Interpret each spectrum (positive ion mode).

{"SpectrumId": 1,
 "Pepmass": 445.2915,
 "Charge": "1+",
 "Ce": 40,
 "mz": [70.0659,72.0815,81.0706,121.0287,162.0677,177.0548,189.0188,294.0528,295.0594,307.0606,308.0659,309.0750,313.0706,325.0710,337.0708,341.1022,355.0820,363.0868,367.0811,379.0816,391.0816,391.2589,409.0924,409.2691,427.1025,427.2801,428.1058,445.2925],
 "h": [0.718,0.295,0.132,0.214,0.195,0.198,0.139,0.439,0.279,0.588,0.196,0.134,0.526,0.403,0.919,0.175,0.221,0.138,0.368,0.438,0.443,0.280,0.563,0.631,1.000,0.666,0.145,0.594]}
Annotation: By mass alone: 81.0706 C6H9+, 72.0815 C4H10N+, 70.0659 C4H8N+. Often a marker: 70.0659 (proline immonium); isomers are possible. The spectrum may be mixed. Eluted at 5.4 min.

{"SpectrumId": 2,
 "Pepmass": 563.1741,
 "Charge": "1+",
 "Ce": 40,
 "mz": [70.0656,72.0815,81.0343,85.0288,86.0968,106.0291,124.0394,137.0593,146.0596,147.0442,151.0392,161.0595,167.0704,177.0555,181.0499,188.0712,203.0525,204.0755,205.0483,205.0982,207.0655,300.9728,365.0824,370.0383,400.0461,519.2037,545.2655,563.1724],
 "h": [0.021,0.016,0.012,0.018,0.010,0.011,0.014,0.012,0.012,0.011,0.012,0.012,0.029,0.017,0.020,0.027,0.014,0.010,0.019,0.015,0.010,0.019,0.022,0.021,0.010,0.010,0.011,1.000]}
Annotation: By mass alone: 85.0288 C4H5O2+, 72.0815 C4H10N+, 70.0656 C4H8N+. Often a marker: 70.0656 (proline immonium); isomers are possible. Eluted at 5.4 min.

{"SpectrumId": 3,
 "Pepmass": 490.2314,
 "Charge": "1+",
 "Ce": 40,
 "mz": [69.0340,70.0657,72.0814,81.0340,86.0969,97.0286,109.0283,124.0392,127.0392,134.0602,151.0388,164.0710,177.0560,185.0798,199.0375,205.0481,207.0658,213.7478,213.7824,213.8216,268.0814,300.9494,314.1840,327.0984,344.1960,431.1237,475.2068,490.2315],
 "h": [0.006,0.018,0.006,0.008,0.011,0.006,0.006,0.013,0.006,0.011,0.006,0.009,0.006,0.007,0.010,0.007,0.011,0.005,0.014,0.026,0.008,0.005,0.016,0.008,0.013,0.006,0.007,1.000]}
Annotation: Composition C26H33N3NaO5+; not identified further. Another ion of the same compound would help confirm this. Estimated probability 0.98. Eluted at 5.4 min.

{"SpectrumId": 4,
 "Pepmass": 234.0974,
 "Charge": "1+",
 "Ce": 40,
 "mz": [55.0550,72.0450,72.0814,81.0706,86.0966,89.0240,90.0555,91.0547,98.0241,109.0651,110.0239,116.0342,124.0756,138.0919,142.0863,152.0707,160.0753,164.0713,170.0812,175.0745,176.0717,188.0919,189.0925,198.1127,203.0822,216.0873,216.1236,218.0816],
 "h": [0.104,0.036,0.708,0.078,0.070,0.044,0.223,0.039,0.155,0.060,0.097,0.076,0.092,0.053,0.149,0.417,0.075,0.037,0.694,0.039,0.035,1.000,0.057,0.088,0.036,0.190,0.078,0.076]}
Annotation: Precursor loses H2O to 216.0873, CH2O2 to 188.0919, CH2O2 + H2O to 170.0812. [M+H]+ of C9H15NO6; best candidate, uncertain: CC(C)C(NC(=O)C(O)CC(=O)O)C(=O)O. Likely class: Carboxylic acids and derivatives. Estimated probability 0.54. Eluted at 5.3 min.
Candidates for C9H15NO6 [M+H]+, with the chance of each: CC(C)C(NC(=O)C(O)CC(=O)O)C(=O)O 0.54; CC(C)C(NC(=O)CC(O)C(=O)O)C(=O)O 0.15; other 0.31

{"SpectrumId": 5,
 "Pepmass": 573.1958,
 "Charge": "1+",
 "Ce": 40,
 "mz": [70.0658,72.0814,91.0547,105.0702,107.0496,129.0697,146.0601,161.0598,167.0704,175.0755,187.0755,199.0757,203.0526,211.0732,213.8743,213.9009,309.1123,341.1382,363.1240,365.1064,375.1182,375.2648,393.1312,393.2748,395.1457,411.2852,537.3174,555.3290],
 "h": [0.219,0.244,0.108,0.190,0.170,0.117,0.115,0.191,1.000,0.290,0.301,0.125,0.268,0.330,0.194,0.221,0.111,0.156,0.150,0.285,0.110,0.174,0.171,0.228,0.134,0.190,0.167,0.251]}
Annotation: By mass alone: 105.0702 C8H9+, 72.0814 C4H10N+, 70.0658 C4H8N+. Often a marker: 70.0658 (proline immonium); isomers are possible. The spectrum may be mixed. Eluted at 5.4 min.

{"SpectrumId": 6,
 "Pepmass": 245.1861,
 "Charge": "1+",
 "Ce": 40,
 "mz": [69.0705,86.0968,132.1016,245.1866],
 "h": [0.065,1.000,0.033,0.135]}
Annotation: Tentatively H-Leu-Ile-OH, CCC(C)C(NC(=O)C(N)CC(C)C)C(=O)O or a related isomer (C12H24N2O3, [M+H]+). Likely class: Carboxylic acids and derivatives. Estimated probability 0.51. Eluted at 5.4 min.
Candidates for C12H24N2O3 [M+H]+, with the chance of each: Isoleucylisoleucine, CCC(C)C(N)C(=O)NC(C(=O)O)C(C)CC 0.06; Leucylleucine, CC(C)CC(N)C(=O)NC(CC(C)C)C(=O)O 0.05; H-Leu-Ile-OH, CCC(C)C(NC(=O)C(N)CC(C)C)C(=O)O 0.05; H-Ile-Leu-OH, CCC(C)C(N)C(=O)NC(CC(C)C)C(=O)O 0.04; other 0.80

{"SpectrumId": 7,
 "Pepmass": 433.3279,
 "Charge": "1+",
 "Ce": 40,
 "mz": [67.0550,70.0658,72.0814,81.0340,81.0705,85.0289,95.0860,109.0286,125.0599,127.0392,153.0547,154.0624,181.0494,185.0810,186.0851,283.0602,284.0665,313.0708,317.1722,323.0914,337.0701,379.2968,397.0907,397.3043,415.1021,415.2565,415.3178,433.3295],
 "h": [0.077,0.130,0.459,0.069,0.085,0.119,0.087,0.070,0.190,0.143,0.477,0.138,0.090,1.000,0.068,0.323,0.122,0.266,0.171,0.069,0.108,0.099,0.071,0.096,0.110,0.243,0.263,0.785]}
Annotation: By mass alone: 127.0392 C6H7O3+, 72.0814 C4H10N+, 70.0658 C4H8N+. The spectrum may be mixed. Eluted at 5.4 min.

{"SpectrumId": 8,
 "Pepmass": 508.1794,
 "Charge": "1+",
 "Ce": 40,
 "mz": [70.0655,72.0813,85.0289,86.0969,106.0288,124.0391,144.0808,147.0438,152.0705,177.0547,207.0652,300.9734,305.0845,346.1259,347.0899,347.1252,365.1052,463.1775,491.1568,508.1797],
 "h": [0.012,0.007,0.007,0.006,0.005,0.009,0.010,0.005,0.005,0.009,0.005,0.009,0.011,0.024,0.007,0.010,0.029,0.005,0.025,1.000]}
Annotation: Precursor loses C6H10O5 to 346.1259. Likely formula C22H31NO11 ([M+Na]+, ion C22H31NNaO11+). A better scan would help confirm this. Estimated probability 0.91. Eluted at 5.4 min.
Candidates for C22H31NO11 [M+Na]+, with the chance of each: OCC1OC(OCC2OC(OCCc3c[nH]c4ccccc34)C(O)C(O)C2O)C(O)C(O)C1O (in silico) 0.13; other 0.87

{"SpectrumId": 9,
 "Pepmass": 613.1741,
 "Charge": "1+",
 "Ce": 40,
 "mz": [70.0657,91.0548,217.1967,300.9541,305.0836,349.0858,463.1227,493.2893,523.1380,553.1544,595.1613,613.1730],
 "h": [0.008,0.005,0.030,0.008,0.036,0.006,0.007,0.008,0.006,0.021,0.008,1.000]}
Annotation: Precursor loses C2H4O2 to 553.1544. By mass alone: 91.0548 C7H7+, 70.0657 C4H8N+. Often a marker: 70.0657 (proline immonium); isomers are possible. Formula candidates: C22H33N2O18+ (92% of fragment height). Eluted at 5.3 min.

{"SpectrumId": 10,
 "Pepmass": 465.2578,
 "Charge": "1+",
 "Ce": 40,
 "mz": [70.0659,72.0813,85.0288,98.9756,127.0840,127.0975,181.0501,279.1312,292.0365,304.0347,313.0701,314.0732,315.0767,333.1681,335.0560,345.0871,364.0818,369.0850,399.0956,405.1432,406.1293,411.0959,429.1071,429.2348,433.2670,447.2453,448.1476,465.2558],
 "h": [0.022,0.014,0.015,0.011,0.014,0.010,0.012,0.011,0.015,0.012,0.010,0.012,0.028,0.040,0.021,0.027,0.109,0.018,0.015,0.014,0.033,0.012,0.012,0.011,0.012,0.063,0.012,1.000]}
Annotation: By mass alone: 85.0288 C4H5O2+, 72.0813 C4H10N+, 70.0659 C4H8N+. Often a marker: 70.0659 (proline immonium); isomers are possible. Eluted at 5.4 min.

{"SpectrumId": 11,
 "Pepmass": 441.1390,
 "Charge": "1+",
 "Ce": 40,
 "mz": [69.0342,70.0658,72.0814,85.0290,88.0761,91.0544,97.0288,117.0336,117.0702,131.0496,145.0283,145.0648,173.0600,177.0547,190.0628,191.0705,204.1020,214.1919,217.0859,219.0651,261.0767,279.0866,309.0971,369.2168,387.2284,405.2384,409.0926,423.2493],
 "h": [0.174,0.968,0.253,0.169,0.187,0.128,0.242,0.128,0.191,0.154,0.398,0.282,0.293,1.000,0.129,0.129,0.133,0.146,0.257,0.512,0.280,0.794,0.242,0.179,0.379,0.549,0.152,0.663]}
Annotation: Precursor loses C6H10O5 to 279.0866. By mass alone: 97.0288 C5H5O2+, 72.0814 C4H10N+, 70.0658 C4H8N+. Often a marker: 70.0658 (proline immonium); isomers are possible. The spectrum may be mixed. Eluted at 5.4 min.

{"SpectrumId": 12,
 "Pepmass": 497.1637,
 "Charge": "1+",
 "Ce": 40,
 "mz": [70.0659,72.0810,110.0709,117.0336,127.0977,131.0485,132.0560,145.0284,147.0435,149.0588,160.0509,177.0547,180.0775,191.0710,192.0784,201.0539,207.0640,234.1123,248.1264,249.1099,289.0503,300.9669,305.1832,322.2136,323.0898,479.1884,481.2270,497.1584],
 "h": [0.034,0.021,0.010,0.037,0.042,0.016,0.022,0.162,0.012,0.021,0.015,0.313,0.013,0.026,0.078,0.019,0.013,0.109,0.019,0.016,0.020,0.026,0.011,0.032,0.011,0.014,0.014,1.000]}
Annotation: By mass alone: 132.0560 C7H6N3+, 127.0977 C5H11N4+, 70.0659 C4H8N+. Eluted at 5.4 min.

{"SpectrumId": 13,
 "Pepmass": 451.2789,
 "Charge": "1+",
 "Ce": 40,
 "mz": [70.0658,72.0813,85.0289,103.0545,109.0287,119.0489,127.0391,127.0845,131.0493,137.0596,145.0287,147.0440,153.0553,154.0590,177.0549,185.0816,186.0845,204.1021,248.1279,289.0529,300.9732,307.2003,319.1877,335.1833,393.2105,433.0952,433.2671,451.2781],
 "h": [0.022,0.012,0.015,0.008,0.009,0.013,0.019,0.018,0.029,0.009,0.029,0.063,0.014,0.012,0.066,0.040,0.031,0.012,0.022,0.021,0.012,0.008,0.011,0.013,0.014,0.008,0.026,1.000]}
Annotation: By mass alone: 153.0553 C8H9O3+, 85.0289 C4H5O2+, 70.0658 C4H8N+. Often a marker: 70.0658 (proline immonium); isomers are possible. Eluted at 5.4 min.

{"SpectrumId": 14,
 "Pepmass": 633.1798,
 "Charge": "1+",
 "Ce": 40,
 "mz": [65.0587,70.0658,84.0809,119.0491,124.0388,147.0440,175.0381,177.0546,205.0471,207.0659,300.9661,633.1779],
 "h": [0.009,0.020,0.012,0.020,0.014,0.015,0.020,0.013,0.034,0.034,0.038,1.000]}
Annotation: By mass alone: 84.0809 C5H10N+, 70.0658 C4H8N+. Often a marker: 84.0809 (lysine or pipecolate immonium), 70.0658 (proline immonium); isomers are possible. Formula candidates: C24H34N4O14P+ (94% of fragment height). Eluted at 5.4 min.

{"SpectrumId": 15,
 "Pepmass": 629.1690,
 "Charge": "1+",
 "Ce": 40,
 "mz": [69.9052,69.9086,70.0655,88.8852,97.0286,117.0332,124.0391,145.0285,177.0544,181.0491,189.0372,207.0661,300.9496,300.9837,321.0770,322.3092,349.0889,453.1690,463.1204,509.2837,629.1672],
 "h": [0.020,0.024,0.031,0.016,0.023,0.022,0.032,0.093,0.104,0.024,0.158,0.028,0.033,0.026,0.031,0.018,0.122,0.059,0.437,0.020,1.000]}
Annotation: By mass alone: 97.0286 C5H5O2+, 70.0655 C4H8N+. Eluted at 5.4 min.

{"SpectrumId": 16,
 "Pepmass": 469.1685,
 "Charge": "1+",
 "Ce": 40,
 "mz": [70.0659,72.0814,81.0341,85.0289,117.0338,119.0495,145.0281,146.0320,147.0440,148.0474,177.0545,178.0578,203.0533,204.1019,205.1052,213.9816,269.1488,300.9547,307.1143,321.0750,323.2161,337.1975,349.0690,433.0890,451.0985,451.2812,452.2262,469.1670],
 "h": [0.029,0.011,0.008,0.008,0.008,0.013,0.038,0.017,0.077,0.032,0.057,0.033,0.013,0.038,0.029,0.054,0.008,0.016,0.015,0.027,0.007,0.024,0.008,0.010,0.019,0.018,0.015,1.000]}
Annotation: By mass alone: 81.0341 C5H5O+, 72.0814 C4H10N+, 70.0659 C4H8N+. Often a marker: 70.0659 (proline immonium); isomers are possible. Eluted at 5.4 min.

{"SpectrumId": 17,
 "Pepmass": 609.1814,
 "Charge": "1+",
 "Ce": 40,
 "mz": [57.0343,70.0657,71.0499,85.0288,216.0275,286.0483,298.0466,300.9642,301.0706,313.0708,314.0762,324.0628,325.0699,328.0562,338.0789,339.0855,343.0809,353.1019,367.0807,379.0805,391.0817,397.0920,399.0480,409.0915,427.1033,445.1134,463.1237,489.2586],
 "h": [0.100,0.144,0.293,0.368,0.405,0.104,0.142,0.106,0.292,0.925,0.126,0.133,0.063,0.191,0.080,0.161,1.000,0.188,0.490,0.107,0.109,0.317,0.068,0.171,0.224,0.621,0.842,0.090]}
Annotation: Precursor loses C6H10O4 to 463.1237. By mass alone: 85.0288 C4H5O2+, 71.0499 C4H7O+, 70.0657 C4H8N+. Eluted at 5.4 min.

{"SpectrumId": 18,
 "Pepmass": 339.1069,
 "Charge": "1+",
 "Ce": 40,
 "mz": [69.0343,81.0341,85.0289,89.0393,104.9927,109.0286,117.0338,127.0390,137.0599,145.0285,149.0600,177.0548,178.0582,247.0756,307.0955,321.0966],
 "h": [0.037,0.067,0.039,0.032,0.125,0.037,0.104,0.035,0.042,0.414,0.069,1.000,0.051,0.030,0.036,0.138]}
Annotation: Precursor loses C6H10O5 to 177.0548. By mass alone: 81.0341 C5H5O+. Formula candidates: C10H20N4O7P+ (88% of fragment height); C11H20ClN4O6+ (88% of fragment height). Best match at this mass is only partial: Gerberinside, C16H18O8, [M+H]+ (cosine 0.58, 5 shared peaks). The spectrum may be mixed. Eluted at 5.4 min.

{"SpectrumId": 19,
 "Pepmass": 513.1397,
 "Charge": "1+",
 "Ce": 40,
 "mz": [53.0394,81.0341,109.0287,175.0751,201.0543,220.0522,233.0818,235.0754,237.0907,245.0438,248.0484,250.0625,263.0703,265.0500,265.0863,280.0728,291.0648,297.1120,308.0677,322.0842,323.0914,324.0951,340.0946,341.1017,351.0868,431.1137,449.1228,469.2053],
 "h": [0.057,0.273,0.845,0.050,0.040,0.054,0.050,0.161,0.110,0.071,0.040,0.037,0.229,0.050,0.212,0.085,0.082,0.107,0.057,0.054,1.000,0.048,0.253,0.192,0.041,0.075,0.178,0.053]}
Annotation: Ion formula probably C26H25O11+. Estimated probability 0.77. Eluted at 5.4 min.

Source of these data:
Organism or sample type: Triticum aestivum
Mass spectrometer: Thermo Q Exactive HF-X Orbitrap
Material: grain
Method: positive polarity, C18
Strain: Zhoumai 22
Extract: 80% methanol
This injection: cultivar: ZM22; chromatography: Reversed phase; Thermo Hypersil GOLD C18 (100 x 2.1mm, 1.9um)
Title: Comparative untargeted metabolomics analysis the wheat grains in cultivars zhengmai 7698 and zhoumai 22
